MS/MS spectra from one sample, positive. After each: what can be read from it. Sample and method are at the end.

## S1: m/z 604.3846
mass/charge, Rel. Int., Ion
87.0446, 0.470, C4H7O2+
121.0650, 0.156, C8H9O+
163.0754, 0.131, C10H11O2+
177.1275, 1.000, C12H17O+ (piece *Cc1cc(C)c(O)c(C(C)(C)C)c1)
178.1307, 0.129, 
207.1017, 0.511, C12H15O3+
208.1051, 0.058, 
219.1382, 0.053, C14H19O2+ (piece *C(=O)CCc1cc(C)c(O)c(C(C)(C)C)c1)
263.1642, 0.551, C16H23O3+ (piece *CCOC(=O)CCc1cc(C)c(O)c(C(C)(C)C)c1)
264.1676, 0.127, 
-> Likely Cc1cc(CCC(=O)OCCOCCOCCOC(=O)CCc2cc(C)c(O)c(C(C)(C)C)c2)cc(C(C)(C)C)c1O (C34H50O8, [M+NH4]+). Likely class: Benzene and substituted derivatives. Eluted at 406 s.
Possible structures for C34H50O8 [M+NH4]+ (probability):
  Cc1cc(CCC(=O)OCCOCCOCCOC(=O)CCc2cc(C)c(O)c(C(C)(C)C)c2)cc(C(C)(C)C)c1O 0.85
  not listed 0.15

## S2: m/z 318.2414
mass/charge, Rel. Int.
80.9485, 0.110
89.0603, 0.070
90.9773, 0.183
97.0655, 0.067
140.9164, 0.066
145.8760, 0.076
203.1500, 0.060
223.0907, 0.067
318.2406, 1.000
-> Tentative composition C18H33NNaO2+. This ion alone may not settle the call. Eluted at 406 s.

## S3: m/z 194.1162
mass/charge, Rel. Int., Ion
58.0659, 0.157, C3H8N+
89.0603, 0.297, 
112.9671, 0.167, 
113.9640, 0.178, 
131.9743, 0.080, 
135.0442, 0.375, C8H7O2+ (loss of C3H9N)
135.1170, 0.073, C10H15+ (loss of CHNO2)
149.0595, 0.116, C9H9O2+ (loss of C2H7N)
149.9616, 0.091, 
194.1175, 1.000, C11H16NO2+ (precursor)
-> Ion C11H16NO2+, likely [M+H]+ of C11H15NO2; structure open. Eluted at 407 s.

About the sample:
MS platform: Q Exactive
Study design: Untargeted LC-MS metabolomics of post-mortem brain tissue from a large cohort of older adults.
Run type: blank
Study: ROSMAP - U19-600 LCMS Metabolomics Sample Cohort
